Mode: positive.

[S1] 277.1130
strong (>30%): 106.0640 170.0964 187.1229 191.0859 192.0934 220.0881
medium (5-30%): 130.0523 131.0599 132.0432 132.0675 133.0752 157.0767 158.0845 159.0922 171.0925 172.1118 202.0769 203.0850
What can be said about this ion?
Probably not a sample metabolite as such: calcium adduct ion, CaC17H19N+. (p = 0.53). Eluted at 213 s.

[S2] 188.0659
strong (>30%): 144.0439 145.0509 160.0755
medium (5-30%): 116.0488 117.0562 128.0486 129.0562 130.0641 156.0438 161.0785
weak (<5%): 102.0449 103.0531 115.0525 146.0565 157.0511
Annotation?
Tentative composition C9H11NNaO2+. This ion alone may not settle the call. Eluted at 167 s.

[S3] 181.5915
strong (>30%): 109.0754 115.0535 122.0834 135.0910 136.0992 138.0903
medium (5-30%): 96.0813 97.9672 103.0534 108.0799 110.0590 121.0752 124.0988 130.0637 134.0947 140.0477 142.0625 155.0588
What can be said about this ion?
Unassigned. Eluted at 206 s.

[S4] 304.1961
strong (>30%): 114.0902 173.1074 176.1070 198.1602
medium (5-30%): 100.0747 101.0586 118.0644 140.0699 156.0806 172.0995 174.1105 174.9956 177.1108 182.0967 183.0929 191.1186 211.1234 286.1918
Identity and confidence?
No annotation. Eluted at 200 s.

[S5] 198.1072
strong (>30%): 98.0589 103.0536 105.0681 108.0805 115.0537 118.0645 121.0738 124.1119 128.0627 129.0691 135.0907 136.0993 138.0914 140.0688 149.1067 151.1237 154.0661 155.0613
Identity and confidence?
Fragments with one fitting formula: 151.1237 C9H15N2+, 124.1119 C8H14N+. Eluted at 220 s.

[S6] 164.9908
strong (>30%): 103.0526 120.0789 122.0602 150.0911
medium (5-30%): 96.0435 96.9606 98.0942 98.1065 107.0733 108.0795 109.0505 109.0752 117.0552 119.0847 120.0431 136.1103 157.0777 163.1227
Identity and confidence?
No annotation. Eluted at 104 s.

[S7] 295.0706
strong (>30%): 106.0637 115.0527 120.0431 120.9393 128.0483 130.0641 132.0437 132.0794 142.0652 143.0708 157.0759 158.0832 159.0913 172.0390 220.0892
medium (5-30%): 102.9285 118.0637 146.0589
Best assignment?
Tentative formulas, best first: C16H11N2O4+ (83% of fragment height). Eluted at 116 s.

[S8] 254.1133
strong (>30%): 115.0536 [C9H7+] 123.0255 143.0731 149.0288 150.0366 193.0889 194.0639 196.0883 208.1114 [C15H14N+]
medium (5-30%): 95.0591 102.9277 135.0252 141.0688 [C11H9+] 167.0743 176.0535 206.0963 [C15H12N+] 212.1188 241.0967
Identity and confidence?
C16H16NO2+; most likely C16H15NO2 as [M+H]+. No structure assigned. A better scan would help confirm this. (p = 0.86). Eluted at 130 s.

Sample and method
Organism or sample type: Photorhabdus or Xenorhabdus
Mass spectrometer: impact
Preparation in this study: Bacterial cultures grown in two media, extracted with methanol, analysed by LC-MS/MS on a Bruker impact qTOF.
Extract: methanol
Material: bacterial culture extract
Method: Bruker impact qTOF LC-MS/MS
Dataset: PhotoXeno Thai screen
